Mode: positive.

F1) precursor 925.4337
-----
(181.1028 107)
(193.1022 88)
(197.1311 126) <C15H17+>
(199.1463 89)
(233.1322 88) <C18H17+>
(305.2244 89)
(365.2522 118) <C18H37O7+>
(425.2689 89) <C27H37O4+>
(505.2943 124)
(507.2718 91)
(625.3420 116)
(687.3481 105)
(807.4182 96) <C42H63O15+>
(825.5680 111)
(826.5687 110)
(865.4175 195) <C42H66NaO17+ loss of C2H4O2>
(868.4159 100)
(921.4955 107)
(922.0212 147)
(922.4642 87)
(923.4178 96)
(925.4401 999) <C44H70NaO19+ (precursor)>
-----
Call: Ion formula probably C44H70NaO19+. A better scan would help confirm this. Retention 6.0 min.

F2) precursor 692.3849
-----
(89.0586 637) <C4H9O2+>
(121.1008 418) <C9H13+>
(131.0843 338) <C10H11+>
(133.0859 730)
(159.1167 345) <C12H15+>
(187.1503 294)
(199.1523 345)
(255.2118 983) <C19H27+>
(256.2147 329)
(315.2291 434)
(397.2348 338)
(457.2542 347)
(517.2744 619)
(555.3139 416) <C29H47O10+>
(577.2903 454) <C30H43NO10+•>
(615.3350 999) <C31H51O12+ loss of C2H7NO2>
(616.3439 345) <C31H52O12+•>
(635.3463 534) <C30H53NO13+•>
(637.3183 823)
(689.4393 550)
(690.3928 294)
(692.3888 410) <C33H58NO14+ (precursor)>
-----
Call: Ion formula probably C33H58NO14+. A better scan would help confirm this. Retention 6.0 min.

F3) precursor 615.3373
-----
(89.0611 278)
(95.0857 129) <C7H11+>
(133.0857 237)
(145.0998 153)
(147.1156 95) <C11H15+>
(159.1238 100)
(187.1452 139)
(189.1645 131) <C14H21+>
(199.1701 999) <C12H23O2+>
(200.1726 320)
(221.1367 134) <C10H21O5+>
(227.2016 122)
(255.2076 426)
(313.2517 124) <C22H33O+>
(315.2318 264) <C21H31O2+>
(375.2480 101)
(435.3139 100)
(541.3008 163) <C28H45O10+ loss of C3H6O2>
(552.2884 155) <C29H44O10+•>
(553.3079 96)
(612.3000 408)
(613.3041 127)
-----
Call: Ion formula probably C31H51O12+. Retention 6.0 min.
Ranked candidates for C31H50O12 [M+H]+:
CC12CCC3C(CCC4CC(OC5OC(CO)C(OC6OC(CO)C(O)C(O)C6O)C(O)C5O)CCC43C)C1CCC2=O (12%)
something else (88%)

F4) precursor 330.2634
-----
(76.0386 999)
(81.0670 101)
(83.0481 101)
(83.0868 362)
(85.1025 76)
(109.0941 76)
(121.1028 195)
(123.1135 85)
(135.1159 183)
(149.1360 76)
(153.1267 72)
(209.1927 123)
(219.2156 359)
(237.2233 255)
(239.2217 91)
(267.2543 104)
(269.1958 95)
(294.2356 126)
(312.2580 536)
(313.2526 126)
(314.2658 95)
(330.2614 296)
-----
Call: Ion formula C18H36NO4+; adduct and structure open. A better scan would help confirm this. Retention 6.0 min.

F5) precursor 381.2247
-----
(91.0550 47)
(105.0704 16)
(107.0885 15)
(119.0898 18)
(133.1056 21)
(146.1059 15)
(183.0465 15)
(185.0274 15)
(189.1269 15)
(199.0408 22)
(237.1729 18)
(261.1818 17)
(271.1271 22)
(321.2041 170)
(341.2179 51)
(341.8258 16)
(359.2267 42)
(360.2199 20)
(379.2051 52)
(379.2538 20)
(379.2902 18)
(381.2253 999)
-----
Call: Ion formula probably C19H34NaO6+. Retention 6.0 min.

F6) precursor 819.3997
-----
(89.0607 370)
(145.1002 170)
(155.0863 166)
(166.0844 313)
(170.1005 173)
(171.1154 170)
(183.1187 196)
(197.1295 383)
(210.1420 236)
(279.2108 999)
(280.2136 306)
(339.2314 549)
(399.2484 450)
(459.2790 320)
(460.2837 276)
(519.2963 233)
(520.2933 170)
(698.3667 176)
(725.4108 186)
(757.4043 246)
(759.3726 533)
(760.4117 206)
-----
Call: Ion formula probably C39H63O18+. A better scan would help confirm this. Retention 6.0 min.

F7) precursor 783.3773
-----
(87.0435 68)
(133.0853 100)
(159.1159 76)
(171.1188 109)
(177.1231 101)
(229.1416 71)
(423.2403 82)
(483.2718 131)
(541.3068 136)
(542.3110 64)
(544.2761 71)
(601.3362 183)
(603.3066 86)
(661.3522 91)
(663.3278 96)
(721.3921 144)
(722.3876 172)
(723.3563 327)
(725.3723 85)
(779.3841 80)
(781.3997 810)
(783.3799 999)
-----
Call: Losses from the precursor: C2H4O2 to 723.3563. By mass alone: 159.1159 C12H15+, 87.0435 C4H7O2+. No confident formula. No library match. Retention 6.0 min.

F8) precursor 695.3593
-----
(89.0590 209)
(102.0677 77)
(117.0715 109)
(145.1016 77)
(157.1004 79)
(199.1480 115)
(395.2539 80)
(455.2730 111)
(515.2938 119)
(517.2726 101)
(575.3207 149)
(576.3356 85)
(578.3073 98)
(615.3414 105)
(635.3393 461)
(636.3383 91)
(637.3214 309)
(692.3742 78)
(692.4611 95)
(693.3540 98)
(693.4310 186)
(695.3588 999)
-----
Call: Ion formula probably C36H55O13+. A better scan would help confirm this. Retention 6.0 min.

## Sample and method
Organism or sample type: Homo sapiens
Mass spectrometer: maXis impact HD
Preparation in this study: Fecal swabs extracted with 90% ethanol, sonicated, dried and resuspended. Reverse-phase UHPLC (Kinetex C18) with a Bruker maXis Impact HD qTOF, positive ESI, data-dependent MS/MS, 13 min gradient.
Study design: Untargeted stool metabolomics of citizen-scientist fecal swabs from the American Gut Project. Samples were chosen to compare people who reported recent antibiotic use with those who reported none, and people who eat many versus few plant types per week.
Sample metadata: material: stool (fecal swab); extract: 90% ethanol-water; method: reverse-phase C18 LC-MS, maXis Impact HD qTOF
Title: American Gut Phase 1 - Metabolomics
